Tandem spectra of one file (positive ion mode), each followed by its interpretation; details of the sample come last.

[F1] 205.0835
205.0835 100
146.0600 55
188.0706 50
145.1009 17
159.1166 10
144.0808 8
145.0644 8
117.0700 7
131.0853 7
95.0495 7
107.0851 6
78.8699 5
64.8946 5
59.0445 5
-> Ion formula probably C10H14NaO3+. The call may need more than this one scan. tR 3.3 min.

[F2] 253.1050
253.1044 100 C11H18NaO5+ precursor
193.0833 45 C9H14NaO3+
125.0230 25 C6H5O3+
97.0284 19 C5H5O2+
112.1119 5
59.9288 5
-> Ion formula probably C11H18NaO5+. Confidence 0.88. tR 3.1 min.

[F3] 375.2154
375.2148 100 C20H32NaO5+ precursor
85.0285 64 C4H5O2+
357.2037 25 C20H30NaO4+
86.0316 16
109.0650 16 C7H9O+
161.0959 9 C11H13O+
91.0542 9 C7H7+
105.0702 8 C8H9+
298.2092 7
60.0813 7
81.0700 7 C6H9+
69.0701 7 C5H9+
57.0340 7 C3H5O+
79.0546 7 C6H7+
119.0853 6 C9H11+
135.0804 6 C9H11O+
93.0697 5 C7H9+
107.0858 5 C8H11+
-> Ion C20H32NaO5+, likely [M+Na]+ of C20H32O5; structure open. This scan alone may not settle the call. Confidence 0.85. tR 4.2 min.

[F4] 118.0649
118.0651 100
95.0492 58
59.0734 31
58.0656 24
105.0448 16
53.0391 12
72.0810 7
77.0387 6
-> Ion formula C8H8N+; adduct and structure open. tR 3.4 min.

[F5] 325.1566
133.1013 100 C10H13+
105.0699 36 C8H9+
91.0542 28 C7H7+
175.1119 12 C12H15O+
147.1168 12 C11H15+
325.1536 9 C19H21N2O3+ precursor
225.1645 8 C17H21+
271.1696 8
131.0853 7 C10H11+
119.0853 7 C9H11+
81.0699 6 C6H9+
265.1431 6
183.1163 5 C14H15+
55.0548 5 C4H7+
56.8890 4
-> Ion C19H21N2O3+, likely [M+H]+ of C19H20N2O3; structure open. Confidence 0.73. tR 4.0 min.

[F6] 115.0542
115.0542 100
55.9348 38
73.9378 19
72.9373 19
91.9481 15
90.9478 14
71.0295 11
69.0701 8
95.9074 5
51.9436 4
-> Reads as inorganic or metal-containing ion. This scan alone may not settle the call. Confidence 0.78. tR 4.1 min.

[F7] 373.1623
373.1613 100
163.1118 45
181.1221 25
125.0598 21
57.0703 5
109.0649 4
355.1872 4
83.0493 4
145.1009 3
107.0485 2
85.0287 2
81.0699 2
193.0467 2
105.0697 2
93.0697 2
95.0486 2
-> Low-mass fragments fit 163.1118 C11H15O+, 145.1009 C11H13+, 125.0598 C7H9O2+, 109.0649 C7H9O+, 83.0493 C5H7O+, 57.0703 C4H9+. Ranked ion formulas (unconfirmed): C19H26NaO6+, score 0.20; C16H30KO7+, score 0.11. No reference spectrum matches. tR 4.1 min.

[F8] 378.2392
120.0808 100 C8H10N+
86.0965 88 C5H12N+
233.1649 49 C14H21N2O+
265.1538 20 C14H21N2O3+
261.1599 11 C15H21N2O2+
72.0810 4 C4H10N+
70.0654 4 C4H8N+
-> Tentatively Ile-Phe-Val, CCC(C)C(N)C(=O)NC(Cc1ccccc1)C(=O)NC(C(=O)O)C(C)C or a related isomer (C20H31N3O4, [M+H]+). Confidence 0.56. tR 3.0 min.
Chance of each structure for C20H31N3O4 [M+H]+: Ile-Phe-Val, CCC(C)C(N)C(=O)NC(Cc1ccccc1)C(=O)NC(C(=O)O)C(C)C 0.56; other 0.44

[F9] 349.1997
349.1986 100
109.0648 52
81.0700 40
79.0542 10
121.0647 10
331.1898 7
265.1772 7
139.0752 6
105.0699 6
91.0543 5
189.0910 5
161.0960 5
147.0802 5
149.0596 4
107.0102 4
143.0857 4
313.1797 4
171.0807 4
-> Precursor loses H2O to 331.1898. Ranked ion formulas (unconfirmed): C20H29O5+, score 0.75. If C20H29O5+: peaks explained: 331.1898 C20H27O4+, 313.1797 C20H25O3+, 189.0910 C12H13O2+, 171.0807 C12H11O+, 161.0960 C11H13O+, 149.0596 C9H9O2+, 147.0802 C10H11O+, 143.0857 C11H11+, 139.0752 C8H11O2+, 121.0647 C8H9O+, 109.0648 C7H9O+, 105.0699 C8H9+, 91.0543 C7H7+, 81.0700 C6H9+, 79.0542 C6H7+. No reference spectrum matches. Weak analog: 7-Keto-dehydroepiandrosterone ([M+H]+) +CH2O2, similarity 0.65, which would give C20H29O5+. tR 4.1 min.

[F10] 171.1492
171.1492 100 C9H19N2O+ precursor
89.0710 93 C3H9N2O+
72.0447 66 C3H6NO+
83.0857 16 C6H11+
55.0547 9 C4H7+
86.0965 4 C5H12N+
-> Ion C9H19N2O+, likely [M+H]+ of C9H18N2O; structure open. Confidence 0.90. tR 3.3 min.
Chance of each structure for C9H18N2O [M+H]+: 3-Cyclohexyl-1,1-dimethylurea, CN(C)C(=O)NC1CCCCC1 0.28; other 0.72

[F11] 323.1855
109.0649 100 C7H9O+
81.0701 96 C6H9+
135.0803 31 C9H11O+
181.0857 24 C10H13O3+
163.0755 16 C10H11O2+
117.0700 15 C9H9+
93.0699 12 C7H9+
323.1811 11
107.0493 11 C7H7O+
91.0545 10 C7H7+
67.0547 10 C5H7+
105.0702 8 C8H9+
79.0543 8 C6H7+
121.1370 8
85.0697 7
-> Ion C18H27O5+, likely [M+H]+ of C18H26O5; structure open. Confidence 0.76. tR 3.6 min.

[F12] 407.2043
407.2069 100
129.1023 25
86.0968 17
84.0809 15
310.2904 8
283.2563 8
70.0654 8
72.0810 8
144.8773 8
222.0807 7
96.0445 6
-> Low-mass fragments fit 129.1023 C6H13N2O+, 96.0445 C5H6NO+, 86.0968 C5H12N+, 84.0809 C5H10N+, 72.0810 C4H10N+, 70.0654 C4H8N+. Often a marker: 86.0968 (leucine or isoleucine immonium), 84.0809 (lysine or pipecolate immonium), 70.0654 (proline immonium); isomers are possible. No confident formula. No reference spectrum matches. tR 3.2 min.

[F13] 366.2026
207.1127 100 C11H15N2O2+
120.0807 49 C8H10N+
235.1079 13 C12H15N2O3+
87.0555 12 C3H7N2O+
162.0915 12 C10H12NO+
86.0964 8 C5H12N+
72.0811 6 C4H10N+
144.0808 6 C10H10N+
70.0655 5 C4H8N+
60.0447 4 C2H6NO+
-> Ion C18H28N3O5+, likely [M+H]+ of C18H27N3O5; structure open. Confidence 0.99. tR 3.0 min.
Chance of each structure for C18H27N3O5 [M+H]+: Ser-Phe-Leu, CC(C)CC(NC(=O)C(Cc1ccccc1)NC(=O)C(N)CO)C(=O)O 0.20; Ser-Phe-Ile, CCC(C)C(NC(=O)C(Cc1ccccc1)NC(=O)C(N)CO)C(=O)O 0.14; other 0.66

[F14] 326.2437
86.0965 100 C5H12N+
185.1649 90 C10H21N2O+
72.0811 58 C4H10N+
213.1594 38 C11H21N2O2+
55.0548 4 C4H7+
-> Ion formula probably C17H32N3O3+. Another ion of the same compound would help confirm this. Confidence 0.70. tR 3.2 min.

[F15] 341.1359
341.1353 100 C16H17N6O3+ precursor
257.1032 78 C13H13N4O2+
135.0664 28 C6H7N4+
219.0990 5 C9H11N6O+
86.0966 4
-> Ion C16H17N6O3+, likely [M+H]+ of C16H16N6O3; structure open. Confidence 0.74. tR 3.1 min.
Chance of each structure for C16H16N6O3 [M+H]+: clathridimine, CN1C(=N)NC(=Nc2nc(Cc3ccc4c(c3)OCO4)cn2C)C1=O 0.14; Cc1noc(CNc2ncc(Cc3ccc4c(c3)OCO4)c(N)n2)n1 (in silico) 0.05; other 0.81

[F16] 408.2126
86.0965 100 C5H12N+
136.0756 47 C8H10NO+
120.0808 42 C8H10N+
215.1393 42 C10H19N2O3+
166.0863 41 C9H12NO2+
197.1282 19 C10H17N2O2+
249.1600 19 C14H21N2O2+
243.1338 15 C11H19N2O4+
102.0550 9 C4H8NO2+
84.0445 8 C4H6NO+
84.0810 5 C5H10N+
132.1023 5 C6H14NO2+
277.1197 5
141.0658 5 C6H9N2O2+
70.0655 5 C4H8N+
72.0807 4 C4H10N+
-> Tentatively Glu-Ile-Phe, CCC(C)C(NC(=O)C(N)CCC(=O)O)C(=O)NC(Cc1ccccc1)C(=O)O or a related isomer (C20H29N3O6, [M+H]+). Class: Polypeptides. Confidence 0.52. tR 3.0 min.
Chance of each structure for C20H29N3O6 [M+H]+: Glu-Phe-Ile, CCC(C)C(NC(=O)C(Cc1ccccc1)NC(=O)C(N)CCC(=O)O)C(=O)O 0.10; Glu-Ile-Phe, CCC(C)C(NC(=O)C(N)CCC(=O)O)C(=O)NC(Cc1ccccc1)C(=O)O 0.07; other 0.83

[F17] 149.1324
105.0335 100
149.1325 46 C11H17+ precursor
93.0699 42 C7H9+
107.0855 29 C8H11+
79.0544 25 C6H7+
121.1011 19 C9H13+
107.0493 17
81.0701 15 C6H9+
91.0541 11 C7H7+
121.0646 10
105.0698 9 C8H9+
121.0288 9
67.0545 6 C5H7+
103.0542 6
131.0857 6
95.0492 5
69.0702 5 C5H9+
55.0547 4 C4H7+
-> Ion formula C11H17+; adduct and structure open. Confidence 1.00. tR 4.3 min.

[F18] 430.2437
216.1231 100 C10H18NO4+
123.1168 27 C9H15+
159.0651 26 C7H11O4+ (piece *CCOC(=O)CCC(=O)OC)
430.2435 21 C21H36NO8+ precursor
115.0390 12 C5H7O3+ (piece *C(=O)CCC(=O)OC)
81.0700 9 C6H9+
102.0913 8 C5H12NO+
84.0809 7 C5H10N+ tetrahydropyridinium (piperidine type)
99.0440 6 C5H7O2+
-> Likely COC(=O)CCC(=O)OCCN1C(C)(C)CC(OC(=O)CCC(=O)OC)CC1(C)C (C21H35NO8, [M+H]+). Confidence 0.78. tR 3.1 min.
Chance of each structure for C21H35NO8 [M+H]+: COC(=O)CCC(=O)OCCN1C(C)(C)CC(OC(=O)CCC(=O)OC)CC1(C)C 0.78; other 0.22

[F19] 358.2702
86.0965 100 C5H12N+
199.1804 40 C11H23N2O+
227.1753 14 C12H23N2O2+
245.1860 8 C12H25N2O3+
-> Ion C18H36N3O4+, likely [M+H]+ of C18H35N3O4; structure open. Confidence 0.99. tR 3.2 min.
Chance of each structure for C18H35N3O4 [M+H]+: Leu-leu-leu, CC(C)CC(N)C(=O)NC(CC(C)C)C(=O)NC(CC(C)C)C(=O)O 0.15; Ile-Ile-Ile, CCC(C)C(N)C(=O)NC(C(=O)NC(C(=O)O)C(C)CC)C(C)CC 0.04; other 0.81

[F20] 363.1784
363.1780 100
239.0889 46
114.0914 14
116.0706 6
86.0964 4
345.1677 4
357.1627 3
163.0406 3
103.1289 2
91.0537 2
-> Ion formula probably C20H27O6+. This scan alone may not settle the call. tR 3.6 min.

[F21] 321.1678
321.1658 100 C16H26NaO5+ precursor
109.0649 36 C7H9O+
81.0699 22 C6H9+
119.0856 8 C9H11+
117.0693 6 C9H9+
91.0541 6 C7H7+
246.9454 5
246.2540 5
105.0189 4 C3H5O4+
52.9795 4
51.0797 4
-> Ion C16H26NaO5+, likely [M+Na]+ of C16H26O5; structure open. This scan alone may not settle the call. Confidence 0.81. tR 4.2 min.
Chance of each structure for C16H26O5 [M+Na]+: CC1CCC2(C)C(C)C(O)OC3OC4(C)CCC1C32OO4 0.17; CC1CCC2C(C)C(O)OC3OC4(C)CCC1C32COO4 0.04; CC1CCC2C(C)C(O)OC3OC4(C)CCCC1C32OO4 0.04; other 0.75

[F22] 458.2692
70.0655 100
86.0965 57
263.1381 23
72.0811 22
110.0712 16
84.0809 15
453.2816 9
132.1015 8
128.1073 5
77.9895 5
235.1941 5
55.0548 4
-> Low-mass fragments fit 128.1073 C7H14NO+, 110.0712 C5H8N3+, 86.0965 C5H12N+, 84.0809 C5H10N+, 72.0811 C4H10N+, 70.0655 C4H8N+. Often a marker: 110.0712 (histidine immonium), 86.0965 (leucine or isoleucine immonium), 70.0655 (proline immonium); isomers are possible. No confident formula. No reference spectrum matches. tR 3.2 min.

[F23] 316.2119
86.0965 100 C5H12N+
146.1175 32 C7H16NO2+
316.2122 30 C16H30NO5+ precursor
113.0595 13 C6H9O2+
55.0184 9 C3H3O+
-> Ion C16H30NO5+, likely [M+H]+ of C16H29NO5; structure open. This scan alone may not settle the call. Confidence 0.83. tR 3.1 min.
Chance of each structure for C16H29NO5 [M+H]+: CC(C)CC(NC(=O)CCCCCCCCC(=O)O)C(=O)O (in silico) 0.08; CCC(C)C(NC(=O)CCCCCCCCC(=O)O)C(=O)O (in silico) 0.04; other 0.88

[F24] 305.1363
305.1360 100 C15H22NaO5+ precursor
161.0959 12 C11H13O+
81.0702 11 C6H9+
287.1643 7
105.0702 6 C8H9+
95.0492 6 C6H7O+
259.1686 6
269.1544 6
147.0804 5 C10H11O+
172.8356 5
148.8454 4
68.0222 4
151.0769 4
57.0340 4 C3H5O+
97.8998 4
-> Ion formula probably C15H22NaO5+. Confidence 0.63. tR 3.6 min.

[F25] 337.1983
337.1991 100 C17H30NaO5+ precursor
253.1779 32 C13H26NaO3+
107.0105 11 C4H4NaO2+
81.0702 3 C6H9+
142.1272 3
95.0497 3 C6H7O+
195.0379 3
135.0804 3 C9H11O+
112.1430 3
125.9489 3
164.0184 3
107.0496 2 C7H7O+
140.8573 2
64.9779 2
111.9342 2
69.9152 2
-> Ion formula probably C17H30NaO5+. This scan alone may not settle the call. Confidence 0.84. tR 4.1 min.

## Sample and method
Source given for the study: environmental samples
Instrument: Q Exactive
Method: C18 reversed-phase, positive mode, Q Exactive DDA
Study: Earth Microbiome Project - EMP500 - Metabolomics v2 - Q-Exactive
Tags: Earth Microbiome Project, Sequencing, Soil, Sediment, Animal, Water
